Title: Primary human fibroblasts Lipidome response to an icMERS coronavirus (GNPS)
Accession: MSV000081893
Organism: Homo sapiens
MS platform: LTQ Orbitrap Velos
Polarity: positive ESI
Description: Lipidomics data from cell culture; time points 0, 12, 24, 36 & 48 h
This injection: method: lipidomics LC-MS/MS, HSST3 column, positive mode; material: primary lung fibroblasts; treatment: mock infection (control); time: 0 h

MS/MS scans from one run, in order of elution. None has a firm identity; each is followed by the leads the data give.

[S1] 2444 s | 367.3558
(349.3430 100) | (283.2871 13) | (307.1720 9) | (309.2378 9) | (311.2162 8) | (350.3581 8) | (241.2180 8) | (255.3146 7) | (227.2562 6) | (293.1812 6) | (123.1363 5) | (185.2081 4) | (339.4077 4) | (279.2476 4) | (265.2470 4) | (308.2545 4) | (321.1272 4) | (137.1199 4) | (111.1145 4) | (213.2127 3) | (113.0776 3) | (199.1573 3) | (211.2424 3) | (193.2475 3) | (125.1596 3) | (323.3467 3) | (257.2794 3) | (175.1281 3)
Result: Best ion formula, uncertain: C24H47O2+.

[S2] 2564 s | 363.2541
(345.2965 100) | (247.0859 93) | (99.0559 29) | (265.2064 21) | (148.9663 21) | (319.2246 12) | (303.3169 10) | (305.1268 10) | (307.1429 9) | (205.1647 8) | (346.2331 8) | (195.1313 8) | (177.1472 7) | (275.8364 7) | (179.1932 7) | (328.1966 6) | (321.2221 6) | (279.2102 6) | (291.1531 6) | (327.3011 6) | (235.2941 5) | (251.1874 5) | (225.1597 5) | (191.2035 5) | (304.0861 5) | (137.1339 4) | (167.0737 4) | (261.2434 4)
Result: The ion is C22H35O4+. This scan alone may not settle the call. Much of the strong signal is not assigned to this ion.

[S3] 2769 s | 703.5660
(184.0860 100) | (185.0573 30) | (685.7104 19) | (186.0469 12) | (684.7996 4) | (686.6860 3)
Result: Candidate ion formulas, none certain: C40H80O7P+ 0.39.

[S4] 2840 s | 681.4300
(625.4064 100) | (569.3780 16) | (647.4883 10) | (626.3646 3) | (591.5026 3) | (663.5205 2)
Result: Candidate ion formulas, none certain: C48H57O3+ 0.14.

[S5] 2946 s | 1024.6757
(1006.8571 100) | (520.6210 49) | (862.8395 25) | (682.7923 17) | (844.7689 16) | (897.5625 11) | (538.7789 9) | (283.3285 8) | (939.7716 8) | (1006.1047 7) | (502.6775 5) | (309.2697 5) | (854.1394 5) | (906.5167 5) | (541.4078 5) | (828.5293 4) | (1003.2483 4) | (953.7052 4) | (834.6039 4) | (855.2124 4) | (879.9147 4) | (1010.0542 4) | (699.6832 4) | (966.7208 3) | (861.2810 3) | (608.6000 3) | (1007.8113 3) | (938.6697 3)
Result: Best ion formula, uncertain: C52H98NO18+. Another ion of the same compound would help confirm this. Much of the strong signal is not assigned to this ion.

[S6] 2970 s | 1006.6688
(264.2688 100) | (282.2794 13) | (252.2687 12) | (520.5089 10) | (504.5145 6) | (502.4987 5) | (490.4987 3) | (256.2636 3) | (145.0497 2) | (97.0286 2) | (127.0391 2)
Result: [M+H-H2O]+ of C52H97NO18; a weak lead is iGb3Cer d18:1/16:0, CCCCCCCCCCCCCC=CC(O)C(COC1OC(CO)C(OC2OC(CO)C(O)C(OC3OC(CO)C(O)C(O)C3O)C2O)C(O)C1O)NC(=O)CCCCCCCCCCCCCCC or something close to it. Class: Sphingolipids. Estimated probability 0.53.
Annotated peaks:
252.2687: C17H34N+
264.2688: C18H34N+
282.2794: C18H36NO+
502.4987: C34H64NO+
504.5145: C34H66NO+
Candidates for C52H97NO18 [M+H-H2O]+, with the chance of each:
CCCCCCCCCCCCCC=CC(O)C(COC1OC(CO)C(OC2OC(CO)C(OC3OC(CO)C(O)C(O)C3O)C(O)C2O)C(O)C1O)NC(=O)CCCCCCCCCCCCCCC: 0.24
iGb3Cer d18:1/16:0, CCCCCCCCCCCCCC=CC(O)C(COC1OC(CO)C(OC2OC(CO)C(O)C(OC3OC(CO)C(O)C(O)C3O)C2O)C(O)C1O)NC(=O)CCCCCCCCCCCCCCC: 0.06
CCCCCCCCCCCCCC=CC(O)C(COC1OC(COC2OC(COC3OC(CO)C(O)C(O)C3O)C(O)C(O)C2O)C(O)C(O)C1O)NC(=O)CCCCCCCCCCCCCCC: 0.04
something else: 0.66

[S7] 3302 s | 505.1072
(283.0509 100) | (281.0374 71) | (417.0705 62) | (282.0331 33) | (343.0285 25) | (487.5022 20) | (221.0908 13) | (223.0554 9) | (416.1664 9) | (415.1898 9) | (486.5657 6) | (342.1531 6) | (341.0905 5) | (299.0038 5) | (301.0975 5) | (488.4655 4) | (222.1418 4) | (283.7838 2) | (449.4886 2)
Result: Likely siloxane background ion. This scan alone may not settle the call. Estimated probability 0.93.

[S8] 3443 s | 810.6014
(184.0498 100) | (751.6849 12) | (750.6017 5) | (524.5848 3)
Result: Best ion formula, uncertain: C46H85NO8P+. Estimated probability 0.81.

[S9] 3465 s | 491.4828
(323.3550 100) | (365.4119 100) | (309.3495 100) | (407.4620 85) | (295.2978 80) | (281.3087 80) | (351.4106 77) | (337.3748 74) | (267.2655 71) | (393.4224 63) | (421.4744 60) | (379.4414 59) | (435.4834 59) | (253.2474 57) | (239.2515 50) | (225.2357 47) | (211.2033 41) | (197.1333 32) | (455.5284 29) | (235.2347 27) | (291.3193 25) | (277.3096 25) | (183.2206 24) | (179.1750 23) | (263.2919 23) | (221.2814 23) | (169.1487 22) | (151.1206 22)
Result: Best ion formula, uncertain: C33H63O2+. This scan alone may not settle the call. Much of the strong signal is not assigned to this ion.

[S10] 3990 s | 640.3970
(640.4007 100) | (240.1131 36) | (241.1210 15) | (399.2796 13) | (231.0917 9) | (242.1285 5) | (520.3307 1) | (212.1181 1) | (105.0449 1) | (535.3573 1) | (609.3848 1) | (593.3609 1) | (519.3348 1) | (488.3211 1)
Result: [M+H]+ of C42H49N5O; a weak lead is CCCCCCCCCCCCc1ccc(Nc2ccc3ccccc3c2N=Nc2cc(C)c(N=Nc3ccccc3)cc2OC)cc1 or something close to it. Class: Naphthalenes. Estimated probability 0.52.
Annotated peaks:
231.0917: C16H11N2+
240.1131: C14H14N3O+
241.1210: C14H15N3O+•
242.1285: C14H16N3O+
399.2796: C28H35N2+
640.4007: precursor
Candidates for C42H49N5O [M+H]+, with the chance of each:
CCCCCCCCCCCCc1ccc(Nc2ccc3ccccc3c2N=Nc2cc(C)c(N=Nc3ccccc3)cc2OC)cc1: 0.28
something else: 0.72

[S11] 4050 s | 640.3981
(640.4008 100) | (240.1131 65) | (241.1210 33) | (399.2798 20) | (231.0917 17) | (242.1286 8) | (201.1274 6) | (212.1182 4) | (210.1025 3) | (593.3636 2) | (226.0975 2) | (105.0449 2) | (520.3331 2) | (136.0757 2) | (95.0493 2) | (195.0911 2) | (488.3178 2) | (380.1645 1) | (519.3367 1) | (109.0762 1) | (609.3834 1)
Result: [M+H]+ of C42H49N5O; a weak lead is CCCCCCCCCCCCc1ccc(Nc2ccc3ccccc3c2N=Nc2cc(C)c(N=Nc3ccccc3)cc2OC)cc1 or something close to it. Class: Naphthalenes. Estimated probability 0.52.
Annotated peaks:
201.1274: C14H17O+
212.1182: C13H14N3+
231.0917: C16H11N2+
240.1131: C14H14N3O+
241.1210: C14H15N3O+•
242.1286: C14H16N3O+
399.2798: C28H35N2+
640.4008: precursor
Candidates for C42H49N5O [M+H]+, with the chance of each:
CCCCCCCCCCCCc1ccc(Nc2ccc3ccccc3c2N=Nc2cc(C)c(N=Nc3ccccc3)cc2OC)cc1: 0.30
something else: 0.70

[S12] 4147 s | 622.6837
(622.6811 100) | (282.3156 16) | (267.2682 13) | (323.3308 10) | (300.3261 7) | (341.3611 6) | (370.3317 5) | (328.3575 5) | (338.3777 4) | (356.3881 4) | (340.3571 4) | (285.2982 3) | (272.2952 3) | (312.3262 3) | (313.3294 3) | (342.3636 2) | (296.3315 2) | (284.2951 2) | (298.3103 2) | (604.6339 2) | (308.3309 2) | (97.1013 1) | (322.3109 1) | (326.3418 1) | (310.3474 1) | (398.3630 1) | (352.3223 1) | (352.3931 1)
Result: By mass alone: 97.1013 C7H13+. Candidate ion formulas, none certain: C42H88NO+ 0.17.

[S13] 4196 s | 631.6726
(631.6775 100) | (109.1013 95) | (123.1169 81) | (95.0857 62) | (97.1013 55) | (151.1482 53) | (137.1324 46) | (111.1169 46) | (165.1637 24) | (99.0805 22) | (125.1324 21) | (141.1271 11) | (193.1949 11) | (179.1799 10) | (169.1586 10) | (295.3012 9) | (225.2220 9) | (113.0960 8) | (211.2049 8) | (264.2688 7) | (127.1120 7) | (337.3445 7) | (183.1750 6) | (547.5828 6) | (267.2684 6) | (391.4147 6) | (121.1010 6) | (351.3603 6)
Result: Best ion formula, uncertain: C44H87O+. Estimated probability 0.59.
Annotated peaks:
95.0857: C7H11+
97.1013: C7H13+
99.0805: C6H11O+
109.1013: C8H13+
111.1169: C8H15+
113.0960: C7H13O+
121.1010: C9H13+
123.1169: C9H15+
125.1324: C9H17+
127.1120: C8H15O+
137.1324: C10H17+
141.1271: C9H17O+
151.1482: C11H19+
165.1637: C12H21+
169.1586: C11H21O+
179.1799: C13H23+
183.1750: C12H23O+
193.1949: C14H25+
211.2049: C14H27O+
225.2220: C15H29O+
267.2684: C18H35O+
295.3012: C20H39O+
337.3445: C23H45O+
351.3603: C24H47O+
547.5828: C38H75O+ (loss of C6H12)
631.6775: precursor

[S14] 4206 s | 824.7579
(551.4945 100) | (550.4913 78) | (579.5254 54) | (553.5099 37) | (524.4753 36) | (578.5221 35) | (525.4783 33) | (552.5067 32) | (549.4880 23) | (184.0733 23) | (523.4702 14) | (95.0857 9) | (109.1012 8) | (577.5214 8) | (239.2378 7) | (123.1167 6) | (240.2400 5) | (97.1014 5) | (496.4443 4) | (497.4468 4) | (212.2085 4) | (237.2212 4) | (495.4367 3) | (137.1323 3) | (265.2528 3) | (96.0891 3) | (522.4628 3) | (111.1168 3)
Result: By mass alone: 123.1167 C9H15+, 109.1012 C8H13+, 95.0857 C7H11+.

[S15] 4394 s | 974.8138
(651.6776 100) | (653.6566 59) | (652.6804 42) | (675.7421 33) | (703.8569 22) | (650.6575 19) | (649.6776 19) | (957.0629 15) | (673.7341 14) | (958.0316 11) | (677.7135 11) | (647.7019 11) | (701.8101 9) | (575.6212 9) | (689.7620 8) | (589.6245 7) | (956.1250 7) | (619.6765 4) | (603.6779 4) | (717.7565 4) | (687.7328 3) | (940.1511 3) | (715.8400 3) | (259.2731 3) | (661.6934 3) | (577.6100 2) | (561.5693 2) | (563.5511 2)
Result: Best ion formula, uncertain: C63H108NO6+. Estimated probability 0.59.
Annotated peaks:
589.6245: C41H81O+
603.6779: C43H87+
619.6765: C43H87O+
651.6776: C47H87+
653.6566: C46H85O+
675.7421: C47H95O+
677.7135: C46H93O2+

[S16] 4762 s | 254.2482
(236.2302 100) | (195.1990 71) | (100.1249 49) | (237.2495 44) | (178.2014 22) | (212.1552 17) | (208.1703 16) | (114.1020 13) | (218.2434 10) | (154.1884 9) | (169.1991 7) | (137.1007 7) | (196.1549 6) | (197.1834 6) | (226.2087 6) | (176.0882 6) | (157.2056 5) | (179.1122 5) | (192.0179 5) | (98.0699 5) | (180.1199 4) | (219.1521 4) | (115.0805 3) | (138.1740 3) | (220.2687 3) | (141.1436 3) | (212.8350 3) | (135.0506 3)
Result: Best ion formula, uncertain: C16H32NO+. Much of the strong signal is not assigned to this ion.

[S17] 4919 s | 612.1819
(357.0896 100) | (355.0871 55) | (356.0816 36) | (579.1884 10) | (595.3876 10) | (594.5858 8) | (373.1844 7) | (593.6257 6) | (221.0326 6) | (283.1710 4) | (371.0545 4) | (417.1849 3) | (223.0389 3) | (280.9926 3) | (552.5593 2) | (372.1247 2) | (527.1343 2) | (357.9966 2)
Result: Best ion formula, uncertain: C25H34N5O9S2+. Estimated probability 0.58.

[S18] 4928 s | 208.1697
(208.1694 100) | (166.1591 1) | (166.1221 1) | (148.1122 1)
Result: Ion C13H22NO+, likely [M+H]+ of C13H21NO; structure open. Estimated probability 0.88.
Annotated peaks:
148.1122: C10H14N+ (loss of C3H8O)
166.1221: C10H16NO+ (loss of C3H6)
166.1591: C11H20N+ (loss of C2H2O)
208.1694: precursor

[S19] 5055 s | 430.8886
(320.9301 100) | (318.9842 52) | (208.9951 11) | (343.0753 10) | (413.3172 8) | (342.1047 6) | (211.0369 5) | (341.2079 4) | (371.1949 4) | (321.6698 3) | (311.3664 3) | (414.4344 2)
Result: Likely inorganic or metal-containing ion. This scan alone may not settle the call. Estimated probability 0.78.

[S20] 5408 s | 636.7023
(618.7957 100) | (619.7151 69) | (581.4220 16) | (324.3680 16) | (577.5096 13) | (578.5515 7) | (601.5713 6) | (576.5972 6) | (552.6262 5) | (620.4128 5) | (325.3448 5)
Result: Likely inorganic or metal-containing ion. Estimated probability 0.80.
